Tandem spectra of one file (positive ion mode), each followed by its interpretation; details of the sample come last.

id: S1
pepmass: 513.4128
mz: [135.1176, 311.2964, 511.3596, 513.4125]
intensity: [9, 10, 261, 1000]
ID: Tentative composition C28H58NaO6+. This ion alone may not settle the call. Eluted at 469 s.

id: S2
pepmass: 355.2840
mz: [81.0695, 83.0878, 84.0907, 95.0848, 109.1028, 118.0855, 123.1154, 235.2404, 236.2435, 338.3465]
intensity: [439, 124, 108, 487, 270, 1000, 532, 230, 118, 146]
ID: The ion is C21H39O4+. Eluted at 386 s.

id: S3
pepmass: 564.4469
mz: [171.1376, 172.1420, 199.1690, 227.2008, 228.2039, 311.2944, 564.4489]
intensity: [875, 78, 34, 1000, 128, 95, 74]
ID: The ion is C30H62NO8+. Eluted at 452 s.

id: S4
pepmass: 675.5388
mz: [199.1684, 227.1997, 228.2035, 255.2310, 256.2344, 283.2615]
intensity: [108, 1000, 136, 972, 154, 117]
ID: Formula candidates: C38H75O9+ (score 0.43, explains 68%). Eluted at 535 s.

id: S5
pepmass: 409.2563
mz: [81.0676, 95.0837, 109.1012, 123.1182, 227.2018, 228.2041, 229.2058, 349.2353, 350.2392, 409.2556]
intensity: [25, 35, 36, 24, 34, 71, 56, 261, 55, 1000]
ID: Tentative composition C21H38NaO6+. Eluted at 345 s.
Peaks: 409.2556 = precursor; 349.2353 = C21H33O4+ loss of H5NaO2; 109.1012 = C8H13+

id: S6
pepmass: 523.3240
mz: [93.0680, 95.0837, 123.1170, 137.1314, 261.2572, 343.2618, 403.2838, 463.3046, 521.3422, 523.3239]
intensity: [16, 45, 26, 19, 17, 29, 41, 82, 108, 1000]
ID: Tentative composition C27H48NaO8+. This scan alone may not settle the call. Eluted at 371 s.
Structure candidates for C27H48O8 [M+Na]+, most likely first: 14% 2,3-diacetyloxypropyl 12-acetyloxyoctadecanoate, CCCCCCC(CCCCCCCCCCC(=O)OCC(COC(C)=O)OC(C)=O)OC(C)=O; 86% other
Peaks: 523.3239 = precursor; 463.3046 = C27H43O6+ loss of H5NaO2; 403.2838 = C25H39O4+ loss of C2H9NaO4; 261.2572 = C19H33+; 137.1314 = C10H17+; 123.1170 = C9H15+

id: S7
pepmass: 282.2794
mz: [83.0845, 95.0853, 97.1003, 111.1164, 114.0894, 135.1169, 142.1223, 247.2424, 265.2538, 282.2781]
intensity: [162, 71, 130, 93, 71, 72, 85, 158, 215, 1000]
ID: The ion is C18H36NO+. Eluted at 378 s.

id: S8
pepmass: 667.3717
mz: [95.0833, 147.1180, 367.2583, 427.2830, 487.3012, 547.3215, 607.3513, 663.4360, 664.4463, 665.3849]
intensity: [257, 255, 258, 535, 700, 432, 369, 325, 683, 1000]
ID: Unknown. Eluted at 343 s.

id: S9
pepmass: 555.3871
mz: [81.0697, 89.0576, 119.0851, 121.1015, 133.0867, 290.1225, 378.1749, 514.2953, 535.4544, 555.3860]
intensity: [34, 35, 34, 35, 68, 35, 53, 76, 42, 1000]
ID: Tentative composition C27H51N6O6+. The call may need more than this one scan. Eluted at 467 s.

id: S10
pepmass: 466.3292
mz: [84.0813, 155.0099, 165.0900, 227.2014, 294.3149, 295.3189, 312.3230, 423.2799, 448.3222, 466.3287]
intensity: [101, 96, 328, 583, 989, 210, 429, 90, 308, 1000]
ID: Tentative composition C23H49NO6P+. The call may need more than this one scan. Eluted at 340 s.

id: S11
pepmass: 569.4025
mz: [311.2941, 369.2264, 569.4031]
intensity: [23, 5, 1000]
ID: [M+Na]+ of C30H58O8; a weak lead is CCCCCCCCCCCC(=O)OCCOCCOCCOCCOCCOC(=O)CCCCCCC or something close to it. This ion alone may not settle the call. Eluted at 450 s.
Peaks: 569.4031 = precursor; 311.2941 = C20H39O2+

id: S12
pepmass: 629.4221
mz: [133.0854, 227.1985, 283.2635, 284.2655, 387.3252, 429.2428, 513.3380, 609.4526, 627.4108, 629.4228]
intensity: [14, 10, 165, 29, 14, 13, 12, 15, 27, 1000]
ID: The ion is C32H62NaO10+. This scan alone may not settle the call. Eluted at 412 s.

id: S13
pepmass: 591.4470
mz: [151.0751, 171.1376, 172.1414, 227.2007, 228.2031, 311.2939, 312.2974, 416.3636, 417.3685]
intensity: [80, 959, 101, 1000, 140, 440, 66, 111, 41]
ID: Likely CCCCCCCCCCCC(=O)OCCOCCOCCOCCOCCOCCOC(=O)CCCCCCC or a close isomer (C32H62O9, [M+H]+). Eluted at 449 s.
Structure candidates for C32H62O9 [M+H]+, most likely first: 71% CCCCCCCCCCCC(=O)OCCOCCOCCOCCOCCOCCOC(=O)CCCCCCC; 3% CCCCCCCCCCCC(=O)OCCOCCOCCOCCOCCOCCOC(=O)C(CC)CCCC; 26% other
Peaks: 311.2939 = C20H39O2+; 227.2007 = C14H27O2+; 171.1376 = C10H19O2+; 151.0751 = C9H11O2+

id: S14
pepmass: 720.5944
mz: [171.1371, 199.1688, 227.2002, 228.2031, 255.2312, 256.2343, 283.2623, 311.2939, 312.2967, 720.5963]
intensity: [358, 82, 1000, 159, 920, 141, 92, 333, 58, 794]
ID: Formula candidates: C47H78NO4+ (score 0.21, explains 70%). Fragments with one fitting formula: 171.1371 C10H19O2+. Eluted at 535 s.

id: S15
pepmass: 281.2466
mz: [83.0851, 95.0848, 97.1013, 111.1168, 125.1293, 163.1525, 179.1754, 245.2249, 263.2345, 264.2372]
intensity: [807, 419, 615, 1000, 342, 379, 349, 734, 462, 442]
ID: Likely formula C18H32O2 ([M+H]+, ion C18H33O2+). Eluted at 384 s.

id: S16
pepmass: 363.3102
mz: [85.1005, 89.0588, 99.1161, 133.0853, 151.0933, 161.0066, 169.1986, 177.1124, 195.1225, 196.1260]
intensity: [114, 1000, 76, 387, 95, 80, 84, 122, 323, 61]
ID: [M+H]+ of C20H42O5; a weak lead is 3,6,9,12-Tetraoxatetracosan-1-ol, CCCCCCCCCCCCOCCOCCOCCOCCO or something close to it. Eluted at 333 s.
Structure candidates for C20H42O5 [M+H]+, most likely first: 40% 3,6,9,12-Tetraoxatetracosan-1-ol, CCCCCCCCCCCCOCCOCCOCCOCCO; 60% other
Peaks: 195.1225 = C8H19O5+ loss of C12H24; 99.1161 = C7H15+; 85.1005 = C6H13+

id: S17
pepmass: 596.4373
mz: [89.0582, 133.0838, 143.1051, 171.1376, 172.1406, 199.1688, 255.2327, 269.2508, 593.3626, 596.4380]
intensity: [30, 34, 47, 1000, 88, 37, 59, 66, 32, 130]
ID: Likely formula C30H58O10 ([M+NH4]+, ion C30H62NO10+). This ion alone may not settle the call. Eluted at 371 s.
Peaks: 596.4380 = precursor; 171.1376 = C10H19O2+; 143.1051 = C8H15O2+

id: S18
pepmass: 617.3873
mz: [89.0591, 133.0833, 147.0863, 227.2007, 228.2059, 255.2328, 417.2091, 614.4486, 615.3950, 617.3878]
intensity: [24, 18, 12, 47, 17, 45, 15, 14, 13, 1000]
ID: Fragments with one fitting formula: 89.0591 C4H9O2+. Possible markers: 89.0591 (polyethylene glycol unit). Eluted at 342 s.

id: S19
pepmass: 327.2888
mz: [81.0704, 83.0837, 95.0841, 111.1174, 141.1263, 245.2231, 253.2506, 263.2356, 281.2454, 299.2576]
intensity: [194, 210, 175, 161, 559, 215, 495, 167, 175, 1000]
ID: Likely formula C20H38O3 ([M+H]+, ion C20H39O3+). This scan alone may not settle the call. Eluted at 414 s.
Peaks: 299.2576 = C18H35O3+ loss of C2H4; 281.2454 = C18H33O2+ loss of C2H6O; 263.2356 = C18H31O+ loss of C2H8O2; 253.2506 = C17H33O+ loss of C3H6O2; 141.1263 = C9H17O+ loss of C11H22O2; 111.1174 = C8H15+; 81.0704 = C6H9+

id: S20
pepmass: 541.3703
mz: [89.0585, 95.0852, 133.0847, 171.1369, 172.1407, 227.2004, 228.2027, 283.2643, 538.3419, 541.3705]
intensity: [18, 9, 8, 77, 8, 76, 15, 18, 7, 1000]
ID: [M+Na]+ of C28H54O8; a weak lead is CCCCCCCCCCCCCCCCCC(=O)OCCOCCOCCOCCOCC(=O)O or something close to it. This scan alone may not settle the call. Eluted at 416 s.
Structure candidates for C28H54O8 [M+Na]+, most likely first: 68% CCCCCCCCCCCCCCCCCC(=O)OCCOCCOCCOCCOCC(=O)O; 32% other
Peaks: 541.3705 = precursor; 227.2004 = C14H27O2+; 171.1369 = C10H19O2+; 95.0852 = C7H11+

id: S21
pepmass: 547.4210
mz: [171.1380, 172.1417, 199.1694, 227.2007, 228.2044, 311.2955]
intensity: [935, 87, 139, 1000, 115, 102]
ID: The ion is C30H59O8+. Eluted at 451 s.

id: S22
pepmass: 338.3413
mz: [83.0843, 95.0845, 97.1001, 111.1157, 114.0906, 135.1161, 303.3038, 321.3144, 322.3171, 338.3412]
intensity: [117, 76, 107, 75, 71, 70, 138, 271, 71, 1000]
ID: A weak lead: FA 22:1 amide, C22H43NO, [M+H]+. Eluted at 464 s.
Peaks: 338.3412 = precursor; 321.3144 = C22H41O+ loss of NH3; 303.3038 = C22H39+ loss of H2O + NH3; 135.1161 = C10H15+; 114.0906 = C6H12NO+; 111.1157 = C8H15+; 97.1001 = C7H13+; 95.0845 = C7H11+; 83.0843 = C6H11+

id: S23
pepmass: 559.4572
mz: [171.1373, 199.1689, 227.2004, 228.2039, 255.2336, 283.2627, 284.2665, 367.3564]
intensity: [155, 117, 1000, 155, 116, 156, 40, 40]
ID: Tentative composition C32H63O7+. Eluted at 517 s.
Structure candidates for C32H62O7 [M+H]+, most likely first: 43% CCCCCCCCCCCC(=O)OCCOCCOCCOCCOC(=O)CCCCCCCCCCC; 57% other
Peaks: 283.2627 = C18H35O2+; 227.2004 = C14H27O2+; 199.1689 = C12H23O2+; 171.1373 = C10H19O2+

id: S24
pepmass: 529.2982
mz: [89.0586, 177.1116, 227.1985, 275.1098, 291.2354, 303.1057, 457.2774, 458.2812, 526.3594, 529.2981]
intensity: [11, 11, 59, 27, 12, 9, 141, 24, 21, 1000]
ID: Likely formula C25H46O10 ([M+Na]+, ion C25H46NaO10+). Eluted at 341 s.
Peaks: 529.2981 = precursor; 457.2774 = C24H41O8+ loss of CH5NaO2; 303.1057 = C13H19O8+; 275.1098 = C10H20NaO7+; 177.1116 = C8H17O4+; 89.0586 = C4H9O2+

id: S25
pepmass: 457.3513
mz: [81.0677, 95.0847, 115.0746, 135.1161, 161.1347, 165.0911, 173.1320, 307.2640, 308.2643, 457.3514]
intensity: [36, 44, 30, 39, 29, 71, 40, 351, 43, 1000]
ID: Fragments with one fitting formula: 173.1320 C13H17+, 135.1161 C10H15+, 115.0746 C6H11O2+, 95.0847 C7H11+. Eluted at 382 s.

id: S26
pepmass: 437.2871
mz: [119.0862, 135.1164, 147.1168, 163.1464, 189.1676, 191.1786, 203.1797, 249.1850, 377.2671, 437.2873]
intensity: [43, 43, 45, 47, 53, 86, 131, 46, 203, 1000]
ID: Tentative composition C23H42NaO6+. This scan alone may not settle the call. Eluted at 372 s.
Peaks: 437.2873 = precursor; 377.2671 = C23H37O4+ loss of H5NaO2; 191.1786 = C14H23+; 147.1168 = C11H15+; 135.1164 = C10H15+

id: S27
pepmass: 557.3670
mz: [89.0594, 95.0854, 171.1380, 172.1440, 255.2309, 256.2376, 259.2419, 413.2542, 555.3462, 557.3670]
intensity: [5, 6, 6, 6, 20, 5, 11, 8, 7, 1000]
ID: Tentative composition C28H54NaO9+. Eluted at 374 s.
Structure candidates for C28H54O9 [M+Na]+, most likely first: 30% CCCCC(CC)C(=O)OCCOCCOCCOCCOCCOCCOC(=O)C(CC)CCCC; 18% CCCCCCCC(=O)OCCOCCOCCOCCOCCOCCOC(=O)CCCCCCC; 9% CCCCCCCC(=O)OCCOCCOCCOCCOCCOCCOC(=O)C(CC)CCCC; 43% other
Peaks: 557.3670 = precursor; 259.2419 = C19H31+; 255.2309 = C16H31O2+; 171.1380 = C10H19O2+; 95.0854 = C7H11+; 89.0594 = C4H9O2+

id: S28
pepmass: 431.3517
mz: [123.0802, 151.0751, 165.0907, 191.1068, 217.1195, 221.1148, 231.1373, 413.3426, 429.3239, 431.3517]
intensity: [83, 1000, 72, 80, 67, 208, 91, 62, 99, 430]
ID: Likely formula C28H46O3 ([M+H]+, ion C28H47O3+). Eluted at 344 s.
Structure candidates for C28H46O3 [M+H]+, most likely first: 8% Cc1c(O)cc2c(c1C)OC(C)(C(=O)CCC(C)CCCC(C)CCCC(C)C)CC2 (in silico); 4% Cc1c(O)cc2c(c1C)OC(C)(CCCC(C)CCCC(C)CCCC(C)C)CC2=O; 88% other
Peaks: 431.3517 = precursor; 231.1373 = C15H19O2+; 191.1068 = C12H15O2+; 165.0907 = C10H13O2+; 151.0751 = C9H11O2+; 123.0802 = C8H11O+

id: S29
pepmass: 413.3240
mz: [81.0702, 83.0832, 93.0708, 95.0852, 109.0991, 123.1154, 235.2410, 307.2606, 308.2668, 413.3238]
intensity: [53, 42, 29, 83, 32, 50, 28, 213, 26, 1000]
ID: Fragments with one fitting formula: 95.0852 C7H11+. Eluted at 383 s.

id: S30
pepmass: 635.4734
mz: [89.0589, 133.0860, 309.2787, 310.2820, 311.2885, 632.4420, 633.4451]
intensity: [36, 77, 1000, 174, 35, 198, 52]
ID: [M+H]+ of C34H66O10; a weak lead is CCCCCCCCC=CCCCCCCCC(=O)OCCOCCOCCOCCOCCOCCOCCOCCO or something close to it. Eluted at 408 s.
Structure candidates for C34H66O10 [M+H]+, most likely first: 52% CCCCCCCCC=CCCCCCCCC(=O)OCCOCCOCCOCCOCCOCCOCCOCCO; 48% other
Peaks: 309.2787 = C20H37O2+

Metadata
Source: Homo sapiens
Instrument: maXis
Preparation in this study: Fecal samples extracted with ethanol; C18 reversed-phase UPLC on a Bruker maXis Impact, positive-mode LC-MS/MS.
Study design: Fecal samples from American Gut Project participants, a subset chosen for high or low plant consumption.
Sample metadata: material: feces; method: C18 RP-UPLC, Bruker maXis Impact, positive mode; extract: ethanol
Study: AGP high/low plant consumption subset
Tags: fecal, human
